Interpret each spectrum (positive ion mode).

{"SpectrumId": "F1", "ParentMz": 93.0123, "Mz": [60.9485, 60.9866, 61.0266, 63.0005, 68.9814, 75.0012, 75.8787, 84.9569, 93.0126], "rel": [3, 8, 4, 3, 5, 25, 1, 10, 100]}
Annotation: Mass differences fit H2O to 75.0012, CH4O to 60.9866. No confident formula. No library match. Retention 617 s.

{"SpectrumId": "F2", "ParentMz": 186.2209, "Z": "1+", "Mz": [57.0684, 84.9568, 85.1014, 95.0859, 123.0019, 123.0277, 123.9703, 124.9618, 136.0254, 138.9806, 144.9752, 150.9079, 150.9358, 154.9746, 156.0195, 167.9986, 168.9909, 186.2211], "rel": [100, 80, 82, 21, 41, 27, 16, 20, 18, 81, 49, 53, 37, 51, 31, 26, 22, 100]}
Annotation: Best ion formula, uncertain: C12H28N+. Some main peaks are unassigned, so the spectrum may be mixed. Retention 617 s.

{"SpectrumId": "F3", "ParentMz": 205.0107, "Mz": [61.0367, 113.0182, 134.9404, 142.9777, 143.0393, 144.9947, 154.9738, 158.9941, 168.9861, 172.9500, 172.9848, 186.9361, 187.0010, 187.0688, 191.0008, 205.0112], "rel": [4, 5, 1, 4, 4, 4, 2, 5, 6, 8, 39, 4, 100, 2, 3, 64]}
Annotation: Mass differences fit H2O to 187.0010, CH4O to 172.9848. No confident formula. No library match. Retention 618 s.

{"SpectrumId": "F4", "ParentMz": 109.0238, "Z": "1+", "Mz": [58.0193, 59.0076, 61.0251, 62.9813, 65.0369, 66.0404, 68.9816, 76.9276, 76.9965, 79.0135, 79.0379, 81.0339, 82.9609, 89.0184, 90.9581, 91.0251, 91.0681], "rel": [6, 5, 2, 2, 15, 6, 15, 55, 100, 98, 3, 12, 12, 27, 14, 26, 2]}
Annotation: Mass differences fit HF to 89.0184, CH2O to 79.0135, CH4O to 76.9965. No confident formula. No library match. Retention 624 s.

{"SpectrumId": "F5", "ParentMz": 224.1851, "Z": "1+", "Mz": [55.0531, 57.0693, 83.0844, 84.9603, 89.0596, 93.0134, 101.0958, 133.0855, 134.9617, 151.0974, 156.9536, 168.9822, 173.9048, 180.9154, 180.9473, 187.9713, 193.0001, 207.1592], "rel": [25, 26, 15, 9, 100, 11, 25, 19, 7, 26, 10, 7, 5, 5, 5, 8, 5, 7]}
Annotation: [M+NH4]+ of C10H22O4, probably Triethylene glycol monobutyl ether, CCCCOCCOCCOCCO. Likely class: Organooxygen compounds. This scan alone may not settle the call. (p = 0.71). Retention 629 s.
Peak formulas, by exact mass: 55.0531 = C4H7+; 57.0693 = C4H9+ (piece *CCCC); 83.0844 = C6H11+; 89.0596 = C4H9O2+ (piece *CCOCCO); 101.0958 = C6H13O+ (piece *CCOCCCC); 207.1592 = C10H23O4+ loss of NH3
Chance of each structure for C10H22O4 [M+NH4]+: Triethylene glycol monobutyl ether, CCCCOCCOCCOCCO (0.71); not listed (0.29)

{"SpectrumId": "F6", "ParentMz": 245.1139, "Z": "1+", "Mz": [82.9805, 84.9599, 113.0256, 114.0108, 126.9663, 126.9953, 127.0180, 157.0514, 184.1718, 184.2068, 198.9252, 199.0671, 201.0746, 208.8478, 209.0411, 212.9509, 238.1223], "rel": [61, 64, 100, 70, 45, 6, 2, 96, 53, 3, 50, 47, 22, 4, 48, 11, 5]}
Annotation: Ion formula C10H22KO4+; adduct and structure open. Another ion of the same compound would help confirm this. Some main peaks are unassigned, so the spectrum may be mixed. Retention 630 s.

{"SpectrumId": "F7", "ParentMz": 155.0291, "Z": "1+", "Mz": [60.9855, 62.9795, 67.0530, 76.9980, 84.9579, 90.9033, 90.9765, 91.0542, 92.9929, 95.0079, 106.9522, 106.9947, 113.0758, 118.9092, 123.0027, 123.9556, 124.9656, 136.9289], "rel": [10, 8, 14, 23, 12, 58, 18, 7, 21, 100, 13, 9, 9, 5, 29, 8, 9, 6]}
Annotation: Mass differences fit CH4O to 123.0027, C2H4O2 to 95.0079. No confident formula. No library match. Retention 633 s.

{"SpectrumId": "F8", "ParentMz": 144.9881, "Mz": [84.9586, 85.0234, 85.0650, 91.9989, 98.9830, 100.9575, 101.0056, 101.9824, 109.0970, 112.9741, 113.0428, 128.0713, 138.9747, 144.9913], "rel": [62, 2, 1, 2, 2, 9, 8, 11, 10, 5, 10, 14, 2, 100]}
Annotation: Likely inorganic or metal-containing ion. (p = 0.80). Retention 635 s.

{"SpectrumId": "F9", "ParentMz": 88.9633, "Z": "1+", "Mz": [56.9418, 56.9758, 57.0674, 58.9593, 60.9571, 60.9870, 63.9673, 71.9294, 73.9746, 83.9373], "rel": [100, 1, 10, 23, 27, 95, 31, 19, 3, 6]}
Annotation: Likely inorganic or metal-containing ion. (p = 0.80). Retention 636 s.

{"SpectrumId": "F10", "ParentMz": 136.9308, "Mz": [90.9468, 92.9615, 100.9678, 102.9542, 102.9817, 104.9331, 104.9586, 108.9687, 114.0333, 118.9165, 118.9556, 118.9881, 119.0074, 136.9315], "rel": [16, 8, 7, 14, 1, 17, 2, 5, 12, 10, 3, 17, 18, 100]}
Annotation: Likely inorganic or metal-containing ion. (p = 0.65). Retention 637 s.

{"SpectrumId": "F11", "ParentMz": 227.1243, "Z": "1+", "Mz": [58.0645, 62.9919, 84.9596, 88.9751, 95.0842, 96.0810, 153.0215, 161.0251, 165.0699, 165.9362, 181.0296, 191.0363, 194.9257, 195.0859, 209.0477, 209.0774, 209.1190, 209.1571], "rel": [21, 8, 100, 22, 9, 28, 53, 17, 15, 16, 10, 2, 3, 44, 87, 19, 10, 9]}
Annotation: No confident formula. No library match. Retention 637 s.

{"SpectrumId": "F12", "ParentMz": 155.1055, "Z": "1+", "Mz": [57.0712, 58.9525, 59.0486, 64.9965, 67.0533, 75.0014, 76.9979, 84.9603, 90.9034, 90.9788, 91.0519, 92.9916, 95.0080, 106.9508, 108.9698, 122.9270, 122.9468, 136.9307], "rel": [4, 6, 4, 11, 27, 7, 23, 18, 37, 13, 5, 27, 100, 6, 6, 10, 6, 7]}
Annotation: Best ion formula, uncertain: C9H15O2+. Some main peaks are unassigned, so the spectrum may be mixed. Retention 640 s.

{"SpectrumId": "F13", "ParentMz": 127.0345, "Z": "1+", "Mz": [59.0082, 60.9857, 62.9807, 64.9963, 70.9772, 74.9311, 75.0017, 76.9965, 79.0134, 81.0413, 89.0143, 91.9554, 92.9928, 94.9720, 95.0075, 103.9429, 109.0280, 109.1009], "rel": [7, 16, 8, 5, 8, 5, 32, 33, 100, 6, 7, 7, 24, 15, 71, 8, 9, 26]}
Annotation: Reads as magnesium adduct ion (MgC3H7N2O2+). (p = 0.71). Retention 642 s.

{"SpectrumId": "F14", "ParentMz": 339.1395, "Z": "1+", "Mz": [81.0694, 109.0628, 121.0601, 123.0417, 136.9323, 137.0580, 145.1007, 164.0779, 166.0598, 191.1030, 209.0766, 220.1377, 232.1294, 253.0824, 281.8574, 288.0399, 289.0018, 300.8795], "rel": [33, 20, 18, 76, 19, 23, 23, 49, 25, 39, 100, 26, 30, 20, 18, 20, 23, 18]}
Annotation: No confident formula. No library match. Retention 642 s.

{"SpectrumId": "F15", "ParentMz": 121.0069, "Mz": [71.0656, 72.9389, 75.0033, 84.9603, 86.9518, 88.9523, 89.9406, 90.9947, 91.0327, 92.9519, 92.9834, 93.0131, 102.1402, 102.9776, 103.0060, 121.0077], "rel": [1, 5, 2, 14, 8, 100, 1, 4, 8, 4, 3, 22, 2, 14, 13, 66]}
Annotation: Likely inorganic or metal-containing ion. This scan alone may not settle the call. (p = 0.77). Retention 643 s.

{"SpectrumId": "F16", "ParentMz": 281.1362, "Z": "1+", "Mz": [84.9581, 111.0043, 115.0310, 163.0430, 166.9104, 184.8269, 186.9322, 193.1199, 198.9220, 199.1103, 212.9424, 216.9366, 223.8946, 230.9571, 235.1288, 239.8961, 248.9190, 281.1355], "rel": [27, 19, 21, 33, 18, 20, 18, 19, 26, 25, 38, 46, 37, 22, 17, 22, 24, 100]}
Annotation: Best ion formula, uncertain: C15H21O5+. This spectrum alone may not be enough to confirm it. Some main peaks are unassigned, so the spectrum may be mixed. Retention 644 s.

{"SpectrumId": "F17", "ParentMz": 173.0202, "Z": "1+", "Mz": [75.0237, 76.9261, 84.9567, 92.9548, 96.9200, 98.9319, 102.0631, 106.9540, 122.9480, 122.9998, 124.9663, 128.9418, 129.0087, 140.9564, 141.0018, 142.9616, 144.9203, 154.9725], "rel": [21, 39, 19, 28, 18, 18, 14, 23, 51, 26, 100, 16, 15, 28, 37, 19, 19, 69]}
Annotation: Likely inorganic or metal-containing ion. (p = 0.65). Retention 652 s.

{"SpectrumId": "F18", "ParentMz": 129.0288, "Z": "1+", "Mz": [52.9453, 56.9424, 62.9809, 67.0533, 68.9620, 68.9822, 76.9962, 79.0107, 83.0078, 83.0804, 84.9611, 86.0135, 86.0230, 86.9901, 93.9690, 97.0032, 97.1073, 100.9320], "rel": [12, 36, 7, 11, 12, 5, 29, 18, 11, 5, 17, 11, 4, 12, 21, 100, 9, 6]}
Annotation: Mass differences fit CH4O to 97.0032. No confident formula. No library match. Retention 655 s.

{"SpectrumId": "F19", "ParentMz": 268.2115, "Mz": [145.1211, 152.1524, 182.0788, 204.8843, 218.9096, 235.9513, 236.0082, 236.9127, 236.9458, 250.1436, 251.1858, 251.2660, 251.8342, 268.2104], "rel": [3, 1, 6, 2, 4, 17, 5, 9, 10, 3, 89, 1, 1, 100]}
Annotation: Best ion formula, uncertain: C12H30NO5+. Another ion of the same compound would help confirm this. (p = 0.59). Retention 658 s.
Peak formulas, by exact mass: 251.1858 = C12H27O5+ loss of NH3; 268.2104 = precursor

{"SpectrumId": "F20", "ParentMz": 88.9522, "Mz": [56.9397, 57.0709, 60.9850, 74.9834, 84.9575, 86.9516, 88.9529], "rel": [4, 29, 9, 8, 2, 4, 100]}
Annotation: Likely inorganic or metal-containing ion. (p = 0.80). Retention 663 s.

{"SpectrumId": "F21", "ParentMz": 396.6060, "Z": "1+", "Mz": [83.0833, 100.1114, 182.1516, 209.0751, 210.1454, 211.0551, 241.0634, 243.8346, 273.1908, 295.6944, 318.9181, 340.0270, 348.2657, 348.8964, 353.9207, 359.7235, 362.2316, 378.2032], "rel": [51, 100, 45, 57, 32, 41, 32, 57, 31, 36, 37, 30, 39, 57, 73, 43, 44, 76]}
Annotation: No confident formula. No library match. Retention 663 s.

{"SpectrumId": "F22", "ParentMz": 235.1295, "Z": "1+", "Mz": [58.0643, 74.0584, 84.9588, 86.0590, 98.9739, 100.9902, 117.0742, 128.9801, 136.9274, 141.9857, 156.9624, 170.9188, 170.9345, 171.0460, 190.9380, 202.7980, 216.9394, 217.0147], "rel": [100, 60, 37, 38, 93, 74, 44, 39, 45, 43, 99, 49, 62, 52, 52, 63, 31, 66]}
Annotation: No confident formula. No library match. Retention 664 s.

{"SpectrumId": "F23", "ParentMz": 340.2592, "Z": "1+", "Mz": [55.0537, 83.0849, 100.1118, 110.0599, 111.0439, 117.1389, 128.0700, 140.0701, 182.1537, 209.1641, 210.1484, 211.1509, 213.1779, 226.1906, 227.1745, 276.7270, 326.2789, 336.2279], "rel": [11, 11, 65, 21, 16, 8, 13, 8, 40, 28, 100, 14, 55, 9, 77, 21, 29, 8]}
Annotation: Best ion formula, uncertain: C18H34N3O3+. (p = 0.50). Retention 665 s.
Peak formulas, by exact mass: 55.0537 = C4H7+; 83.0849 = C6H11+; 100.1118 = C6H14N+; 110.0599 = C6H8NO+; 111.0439 = C6H7O2+; 117.1389 = C6H17N2+; 128.0700 = C6H10NO2+; 140.0701 = C7H10NO2+; 182.1537 = C11H20NO+; 209.1641 = C12H21N2O+; 210.1484 = C12H20NO2+; 226.1906 = C12H24N3O+; 227.1745 = C12H23N2O2+

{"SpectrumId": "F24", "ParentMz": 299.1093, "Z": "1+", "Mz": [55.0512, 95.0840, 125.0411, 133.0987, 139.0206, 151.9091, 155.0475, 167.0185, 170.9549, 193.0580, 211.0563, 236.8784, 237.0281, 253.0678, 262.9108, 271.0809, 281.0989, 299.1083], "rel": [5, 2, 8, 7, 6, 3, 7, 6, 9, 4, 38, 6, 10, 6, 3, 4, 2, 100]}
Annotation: [M+Na]+ of C12H20O7; a weak lead is Triethyl citrate, CCOC(=O)CC(O)(CC(=O)OCC)C(=O)OCC or something close to it. Likely class: Carboxylic acids and derivatives. (p = 0.60). Retention 667 s.
Peak formulas, by exact mass: 155.0475 = C11H7O+; 167.0185 = C4H7O7+; 211.0563 = C8H12NaO5+ loss of C4H8O2; 253.0678 = C10H14NaO6+ loss of C2H6O; 281.0989 = C12H18NaO6+ loss of H2O; 299.1083 = precursor
Chance of each structure for C12H20O7 [M+Na]+: Triethyl citrate, CCOC(=O)CC(O)(CC(=O)OCC)C(=O)OCC (0.47); not listed (0.53)

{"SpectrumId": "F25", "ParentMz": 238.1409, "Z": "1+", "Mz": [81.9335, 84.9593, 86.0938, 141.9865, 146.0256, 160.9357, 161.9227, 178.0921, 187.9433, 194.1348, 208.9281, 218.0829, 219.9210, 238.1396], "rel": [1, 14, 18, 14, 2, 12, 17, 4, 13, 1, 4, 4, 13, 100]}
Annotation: Ion formula C11H21NNaO3+; adduct and structure open. Another ion of the same compound would help confirm this. Some main peaks are unassigned, so the spectrum may be mixed. Retention 675 s.

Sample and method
Organism: Mus musculus
Mass spectrometer: 6545 Q-TOF LC/MS
Preparation in this study: BALF extracted with chloroform-methanol-water (1:3:1); LC-MS/MS on Agilent 6545 Q-TOF, Poroshell 120 SB-C18 column (2.1x100 mm, 2.7 um), positive mode.
Run details: treatment: untreated; latitude and longitude as deposited: 40.00 N, 83.02 W; extract: chloroform-methanol-water (1:3:1); health: healthy; material: bronchoalveolar lavage fluid
Title: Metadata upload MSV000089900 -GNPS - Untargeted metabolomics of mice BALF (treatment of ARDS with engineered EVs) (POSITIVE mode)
